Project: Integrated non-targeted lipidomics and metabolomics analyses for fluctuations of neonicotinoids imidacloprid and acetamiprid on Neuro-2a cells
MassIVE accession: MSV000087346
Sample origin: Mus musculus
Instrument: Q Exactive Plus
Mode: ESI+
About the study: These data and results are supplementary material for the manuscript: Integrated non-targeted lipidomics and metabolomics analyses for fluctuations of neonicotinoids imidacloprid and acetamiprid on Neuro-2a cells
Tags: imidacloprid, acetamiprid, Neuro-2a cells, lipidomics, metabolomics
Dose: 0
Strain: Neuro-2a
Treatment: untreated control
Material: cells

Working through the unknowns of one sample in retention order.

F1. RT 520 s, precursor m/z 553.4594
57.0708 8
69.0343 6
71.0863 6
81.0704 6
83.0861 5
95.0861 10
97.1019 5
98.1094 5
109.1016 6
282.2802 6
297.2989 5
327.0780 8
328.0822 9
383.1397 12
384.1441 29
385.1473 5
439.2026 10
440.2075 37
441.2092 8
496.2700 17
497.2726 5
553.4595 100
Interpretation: Composition C35H62NaO3+; not identified further. Another ion of the same compound would help confirm this.

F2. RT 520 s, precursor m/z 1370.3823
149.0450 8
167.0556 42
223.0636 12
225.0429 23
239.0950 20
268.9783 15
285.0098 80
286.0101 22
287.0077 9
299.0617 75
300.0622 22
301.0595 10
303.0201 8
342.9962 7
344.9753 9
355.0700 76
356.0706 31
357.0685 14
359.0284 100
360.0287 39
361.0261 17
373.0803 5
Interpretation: Likely siloxane background ion. (p = 0.95)

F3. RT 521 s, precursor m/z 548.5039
57.0707 5 C4H9+
71.0862 5 C5H11+
85.1018 4
98.1060 7
107.0495 100 C7H7O+
108.0530 5
121.0650 3
149.0599 84 C9H9O2+
150.0630 4
163.1121 10 C11H15O+
167.0705 14 C9H11O3+
205.1225 2
219.1736 4
264.2686 6 C18H34N+
Interpretation: [M+NH4]+ of C35H62O3; probably Irganox 1076, CCCCCCCCCCCCCCCCCCOC(=O)CCc1cc(C(C)(C)C)c(O)c(C(C)(C)C)c1 or a near isomer. Likely class: Fatty Acyls. (p = 0.82).
Candidates for C35H62O3 [M+NH4]+, with the chance of each: Irganox 1076, CCCCCCCCCCCCCCCCCCOC(=O)CCc1cc(C(C)(C)C)c(O)c(C(C)(C)C)c1, p=0.82; none of these, p=0.18

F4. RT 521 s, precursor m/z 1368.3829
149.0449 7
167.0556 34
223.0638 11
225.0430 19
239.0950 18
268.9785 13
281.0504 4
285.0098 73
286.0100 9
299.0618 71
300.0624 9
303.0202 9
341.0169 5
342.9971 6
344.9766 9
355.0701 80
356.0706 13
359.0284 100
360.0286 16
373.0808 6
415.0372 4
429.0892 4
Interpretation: Likely siloxane background ion. (p = 0.95)

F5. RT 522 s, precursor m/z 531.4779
57.0707 7 C4H9+
68.0461 3
71.0863 5 C5H11+
85.1018 4 C6H13+
107.0496 100 C7H7O+
108.0528 5
121.0650 4
149.0599 67 C9H9O2+
150.0632 4
163.1119 12 C11H15O+
167.0706 6 C9H11O3+
205.1226 3
219.1745 2
264.2686 4
Interpretation: [M+H]+ of C35H62O3; probably Irganox 1076, CCCCCCCCCCCCCCCCCCOC(=O)CCc1cc(C(C)(C)C)c(O)c(C(C)(C)C)c1 or a near isomer. Likely class: Fatty Acyls. (p = 0.77).
Candidates for C35H62O3 [M+H]+, with the chance of each: Irganox 1076, CCCCCCCCCCCCCCCCCCOC(=O)CCc1cc(C(C)(C)C)c(O)c(C(C)(C)C)c1, p=0.77; octadecyl 3-[3,5-di(butan-2-yl)-4-hydroxyphenyl]propanoate, CCCCCCCCCCCCCCCCCCOC(=O)CCc1cc(C(C)CC)c(O)c(C(C)CC)c1, p=0.04; none of these, p=0.19

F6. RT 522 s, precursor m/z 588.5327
57.0707 12 C4H9+
69.0708 5 C5H9+
71.0863 14 C5H11+
73.0292 6 C3H5O2+
80.9485 4
81.0706 8 C6H9+
83.0863 7 C6H11+
85.1019 9 C6H13+
89.0602 4
95.0861 9 C7H11+
97.1017 6 C7H13+
105.0009 31
105.0702 10 C8H9+
109.1016 7 C8H13+
121.1013 3 C9H13+
123.1170 4
135.1168 3 C10H15+
269.2480 4 C17H33O2+
283.2637 6 C18H35O2+
297.2787 5 C19H37O2+
570.4423 6
588.5366 100 precursor
Interpretation: Composition C36H71NNaO3+; not identified further. Another ion of the same compound would help confirm this. (p = 0.98)

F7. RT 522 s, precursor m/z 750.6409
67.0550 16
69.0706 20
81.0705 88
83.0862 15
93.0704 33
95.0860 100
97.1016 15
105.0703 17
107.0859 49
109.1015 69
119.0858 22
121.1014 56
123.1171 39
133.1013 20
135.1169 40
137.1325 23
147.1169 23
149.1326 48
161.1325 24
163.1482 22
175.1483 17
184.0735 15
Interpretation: Ranked ion formulas (unconfirmed): C49H84NO4+ (100% of fragment height). If C49H84NO4+: fragments: 175.1483 C13H19+, 163.1482 C12H19+, 161.1325 C12H17+, 149.1326 C11H17+, 147.1169 C11H15+, 137.1325 C10H17+, 135.1169 C10H15+, 133.1013 C10H13+, 121.1014 C9H13+, 119.0858 C9H11+, 109.1015 C8H13+, 107.0859 C8H11+, 105.0703 C8H9+, 97.1016 C7H13+, 95.0860 C7H11+, 93.0704 C7H9+, 83.0862 C6H11+, 81.0705 C6H9+, 69.0706 C5H9+, 67.0550 C5H7+.

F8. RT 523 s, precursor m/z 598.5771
57.0708 4 C4H9+
71.0863 5 C5H11+
74.0608 44 C3H8NO+
85.1019 4 C6H13+
100.0762 14 C5H10NO+
102.0918 7 C5H12NO+
115.0870 5
118.0866 11 C5H12NO2+
283.2633 17 C18H35O2+
284.2661 5
311.2945 8 C20H39O2+
312.2972 9
312.3276 9 C20H42NO+
313.3300 14
341.3614 5
342.3365 19 C21H44NO2+
356.3162 90 C21H42NO3+
357.3195 14
360.3473 100 C21H46NO3+
361.3508 15
580.5669 30 C37H74NO3+ loss of H2O
581.5707 9
Interpretation: Tentatively CCCCCCCCCCCCCCCCOCC(O)CN(CCO)C(=O)CCCCCCCCCCCCCCC or a related isomer (C37H75NO4, [M+H]+). Likely class: Fatty Acyls. (p = 0.65).
Candidates for C37H75NO4 [M+H]+, with the chance of each: CCCCCCCCCCCCCCCCOCC(O)CN(CCO)C(=O)CCCCCCCCCCCCCCC, p=0.65; none of these, p=0.35

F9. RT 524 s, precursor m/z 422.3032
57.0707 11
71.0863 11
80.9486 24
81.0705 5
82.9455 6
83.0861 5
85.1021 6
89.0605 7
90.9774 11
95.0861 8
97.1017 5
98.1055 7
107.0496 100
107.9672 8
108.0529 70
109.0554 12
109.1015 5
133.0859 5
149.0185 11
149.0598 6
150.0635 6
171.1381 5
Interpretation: Composition C23H45KNO3+; not identified further. Another ion of the same compound would help confirm this. Some main peaks are unassigned, so the spectrum may be mixed.

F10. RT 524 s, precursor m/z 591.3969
57.0707 19 C4H9+
60.0816 21
81.0705 4 C6H9+
95.0861 7 C7H11+
109.1016 4 C8H13+
147.1169 22 C11H15+
161.1324 5 C12H17+
189.1638 8 C14H21+
235.0522 5 C12H12O3P+
283.2636 11
291.1146 26 C16H20O3P+
291.2317 9
306.2787 6
329.1663 6
335.2574 4
347.1772 33 C20H28O3P+
348.1805 4
385.2293 21
403.2404 6 C24H36O3P+
441.2919 14
535.3336 11 C34H48O3P+ loss of C4H8
591.3959 100 precursor
Interpretation: Best ion formula, uncertain: C38H56O3P+. Likely class: Benzene and substituted derivatives. (p = 0.69).
Candidates for C38H55O3P [M+H]+, with the chance of each: (4-tert-butylphenyl) bis(2,4-ditert-butylphenyl) phosphite, CC(C)(C)c1ccc(OP(Oc2ccc(C(C)(C)C)cc2C(C)(C)C)Oc2ccc(C(C)(C)C)cc2C(C)(C)C)cc1, p=0.30; CC(C)(C)c1cccc(OP(Oc2cccc(C(C)(C)C)c2)Oc2c(C(C)(C)C)cc(C(C)(C)C)cc2C(C)(C)C)c1, p=0.06; (2-tert-butylphenyl) bis(2,4-ditert-butylphenyl) phosphite, CC(C)(C)c1ccc(OP(Oc2ccccc2C(C)(C)C)Oc2ccc(C(C)(C)C)cc2C(C)(C)C)c(C(C)(C)C)c1, p=0.06; none of these, p=0.58

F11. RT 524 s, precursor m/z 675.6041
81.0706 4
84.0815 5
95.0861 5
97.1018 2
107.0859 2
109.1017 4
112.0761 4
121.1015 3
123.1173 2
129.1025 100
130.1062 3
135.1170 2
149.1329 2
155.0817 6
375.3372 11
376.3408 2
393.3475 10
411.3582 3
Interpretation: Ranked ion formulas (unconfirmed): C42H79N2O4+ (87% of fragment height). If C42H79N2O4+: peaks explained: 393.3475 C24H45N2O2+, 375.3372 C24H43N2O+, 155.0817 C7H11N2O2+, 129.1025 C6H13N2O+, 112.0761 C6H10NO+, 109.1017 C8H13+, 95.0861 C7H11+, 84.0815 C5H10N+, 81.0706 C6H9+.

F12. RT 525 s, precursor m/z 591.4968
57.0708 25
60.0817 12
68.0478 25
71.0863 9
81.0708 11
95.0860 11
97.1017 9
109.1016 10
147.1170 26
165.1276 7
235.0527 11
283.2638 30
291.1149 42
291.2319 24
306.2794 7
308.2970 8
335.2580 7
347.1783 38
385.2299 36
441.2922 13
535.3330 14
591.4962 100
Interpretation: Composition C35H68NaO5+; not identified further. A better scan would help confirm this.

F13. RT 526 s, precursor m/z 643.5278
68.0258 23
71.0865 3 C5H11+
74.0609 2
80.9485 5
81.0706 3 C6H9+
84.0813 2
89.0603 5
95.0860 6 C7H11+
97.1019 2 C7H13+
98.1091 6
107.0859 2 C8H11+
109.1016 2 C8H13+
119.0857 2 C9H11+
121.1013 2 C9H13+
123.1172 5
133.0866 2
135.1167 2 C10H15+
202.1076 3
281.0994 2
339.2898 8 C21H39O3+
360.3466 2
643.5276 100 precursor
Interpretation: Best ion formula, uncertain: C39H72NaO5+. A better scan would help confirm this. (p = 0.81)

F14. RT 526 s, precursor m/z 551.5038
55.0551 6 C4H7+
57.0707 92 C4H9+
67.0550 22 C5H7+
69.0707 23 C5H9+
71.0863 100 C5H11+
81.0705 56 C6H9+
83.0862 50 C6H11+
85.1018 82 C6H13+
95.0860 97 C7H11+
96.0894 5
97.1017 33 C7H13+
99.1174 7 C7H15+
109.1015 62 C8H13+
111.1172 8 C8H15+
123.1171 29
137.1326 11 C10H17+
151.1486 5 C11H19+
239.2370 10 C16H31O+
383.1407 12
439.2034 16
495.2664 7
551.5045 8 precursor
Interpretation: Best ion formula, uncertain: C35H67O4+.

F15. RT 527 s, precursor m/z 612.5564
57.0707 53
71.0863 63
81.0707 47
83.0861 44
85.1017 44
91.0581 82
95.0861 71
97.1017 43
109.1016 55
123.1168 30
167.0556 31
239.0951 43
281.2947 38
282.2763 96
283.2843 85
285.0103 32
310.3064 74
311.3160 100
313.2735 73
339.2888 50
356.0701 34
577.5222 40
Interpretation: Composition C37H74NO5+; not identified further.
